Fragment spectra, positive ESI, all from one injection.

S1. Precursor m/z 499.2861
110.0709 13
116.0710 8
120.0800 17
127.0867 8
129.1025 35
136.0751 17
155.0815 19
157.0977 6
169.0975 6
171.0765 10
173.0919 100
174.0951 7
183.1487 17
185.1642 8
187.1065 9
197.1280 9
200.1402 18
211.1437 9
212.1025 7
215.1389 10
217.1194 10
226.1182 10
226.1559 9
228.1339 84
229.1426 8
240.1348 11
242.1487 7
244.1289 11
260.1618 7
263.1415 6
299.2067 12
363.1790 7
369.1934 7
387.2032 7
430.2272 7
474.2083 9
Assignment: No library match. No formula scored well. Fragments with one fitting formula: 129.1025 C6H13N2O+, 127.0867 C6H11N2O+, 116.0710 C5H10NO2+. RT 248 s.

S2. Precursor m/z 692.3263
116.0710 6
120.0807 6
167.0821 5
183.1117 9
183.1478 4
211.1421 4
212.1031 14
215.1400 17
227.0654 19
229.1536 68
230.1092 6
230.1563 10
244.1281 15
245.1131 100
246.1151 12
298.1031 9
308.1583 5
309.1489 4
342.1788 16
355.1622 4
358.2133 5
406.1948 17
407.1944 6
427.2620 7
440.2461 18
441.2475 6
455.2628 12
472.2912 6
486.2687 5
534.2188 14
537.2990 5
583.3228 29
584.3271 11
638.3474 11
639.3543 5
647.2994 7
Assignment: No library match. No formula scored well. Fragments with one fitting formula: 116.0710 C5H10NO2+. RT 384 s.

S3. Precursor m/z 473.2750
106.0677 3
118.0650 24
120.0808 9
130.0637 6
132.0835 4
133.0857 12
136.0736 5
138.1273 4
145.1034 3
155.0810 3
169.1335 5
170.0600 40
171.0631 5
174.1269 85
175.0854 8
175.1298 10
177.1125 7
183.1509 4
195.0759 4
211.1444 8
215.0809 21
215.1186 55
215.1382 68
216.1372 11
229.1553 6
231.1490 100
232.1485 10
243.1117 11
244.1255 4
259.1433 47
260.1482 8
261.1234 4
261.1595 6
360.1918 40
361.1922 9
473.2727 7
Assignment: Best ion formula, uncertain: C25H37N4O5+. RT 353 s.
Peak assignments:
118.0650 C8H8N+
130.0637 C9H8N+
169.1335 C9H17N2O+
170.0600 C11H8NO+
174.1269 C12H16N+
175.0854 C10H11N2O+
211.1444 C11H19N2O2+
215.0809 C12H11N2O2+
215.1382 C10H19N2O3+
216.1372 C14H18NO+
229.1553 C11H21N2O3+
231.1490 C14H19N2O+
243.1117 C14H15N2O2+
259.1433 C15H19N2O2+
261.1234 C14H17N2O3+
261.1595 C15H21N2O2+
360.1918 C19H26N3O4+
473.2727 C25H37N4O5+ (precursor)

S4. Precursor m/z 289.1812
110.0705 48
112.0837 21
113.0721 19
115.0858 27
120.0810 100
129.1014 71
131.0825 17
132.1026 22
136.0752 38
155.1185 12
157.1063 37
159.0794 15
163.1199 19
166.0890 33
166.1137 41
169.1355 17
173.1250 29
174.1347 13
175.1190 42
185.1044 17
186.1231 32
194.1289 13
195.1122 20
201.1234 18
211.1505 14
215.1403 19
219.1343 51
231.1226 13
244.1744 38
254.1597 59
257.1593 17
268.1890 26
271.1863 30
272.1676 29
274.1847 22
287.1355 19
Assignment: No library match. No formula scored well. Fragments with one fitting formula: 110.0705 C5H8N3+. Possible markers: 110.0705 (histidine immonium). RT 194 s.

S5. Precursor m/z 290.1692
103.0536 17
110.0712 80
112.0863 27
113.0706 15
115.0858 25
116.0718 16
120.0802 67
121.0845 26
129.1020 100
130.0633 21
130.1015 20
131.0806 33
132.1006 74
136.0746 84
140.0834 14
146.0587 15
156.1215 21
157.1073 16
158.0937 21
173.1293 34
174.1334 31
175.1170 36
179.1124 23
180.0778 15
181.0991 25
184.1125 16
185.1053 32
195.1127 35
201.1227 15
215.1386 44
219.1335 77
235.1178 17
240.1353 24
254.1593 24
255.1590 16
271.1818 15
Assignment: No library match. No formula scored well. Fragments with one fitting formula: 174.1334 C6H16N5O+, 157.1073 C6H13N4O+, 131.0806 C5H11N2O2+, 115.0858 C5H11N2O+, 113.0706 C5H9N2O+, 103.0536 C8H7+. RT 191 s.

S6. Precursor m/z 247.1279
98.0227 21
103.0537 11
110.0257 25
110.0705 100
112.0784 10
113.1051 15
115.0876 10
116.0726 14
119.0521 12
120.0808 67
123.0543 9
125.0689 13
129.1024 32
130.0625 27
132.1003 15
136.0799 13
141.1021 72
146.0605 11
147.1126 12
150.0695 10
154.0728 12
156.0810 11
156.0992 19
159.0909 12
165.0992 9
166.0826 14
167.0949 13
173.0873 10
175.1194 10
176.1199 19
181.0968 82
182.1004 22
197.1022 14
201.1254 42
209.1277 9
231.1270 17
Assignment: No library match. No formula scored well. Fragments with one fitting formula: 156.0810 C11H10N+, 141.1021 C7H13N2O+, 129.1024 C6H13N2O+, 110.0705 C5H8N3+, 98.0227 C4H4NO2+. Possible markers: 110.0705 (histidine immonium). RT 194 s.

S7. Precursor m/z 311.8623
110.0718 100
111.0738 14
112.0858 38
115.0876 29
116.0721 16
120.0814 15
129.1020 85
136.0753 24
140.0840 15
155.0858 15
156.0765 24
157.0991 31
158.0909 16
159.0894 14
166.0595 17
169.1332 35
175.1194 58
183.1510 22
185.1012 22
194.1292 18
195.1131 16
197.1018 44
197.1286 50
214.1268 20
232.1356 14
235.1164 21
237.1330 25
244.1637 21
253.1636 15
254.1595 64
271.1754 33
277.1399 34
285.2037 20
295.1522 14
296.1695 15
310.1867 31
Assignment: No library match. No formula scored well. RT 148 s.

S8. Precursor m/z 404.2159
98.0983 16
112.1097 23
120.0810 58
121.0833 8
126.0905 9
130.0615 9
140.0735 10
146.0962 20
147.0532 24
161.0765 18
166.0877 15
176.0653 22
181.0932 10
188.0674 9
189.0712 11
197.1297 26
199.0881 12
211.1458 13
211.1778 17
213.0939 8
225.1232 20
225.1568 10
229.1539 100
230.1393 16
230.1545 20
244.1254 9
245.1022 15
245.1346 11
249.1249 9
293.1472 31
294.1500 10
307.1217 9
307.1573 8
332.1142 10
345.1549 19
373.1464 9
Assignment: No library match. No formula scored well. Fragments with one fitting formula: 146.0962 C10H12N+. RT 374 s.

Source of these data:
MS platform: maXis
Study design: Cutibacterium acnes and Staphylococcus aureus were grown alone and together in BHI liquid medium under anaerobic conditions for 3-5 days. Culture supernatants were extracted with XAD16 resin to compare the metabolites of monocultures and cocultures. Medium blanks, solvent blanks and a standard mix were also run.
Medium: BHI liquid medium
Run type: medium control
Method: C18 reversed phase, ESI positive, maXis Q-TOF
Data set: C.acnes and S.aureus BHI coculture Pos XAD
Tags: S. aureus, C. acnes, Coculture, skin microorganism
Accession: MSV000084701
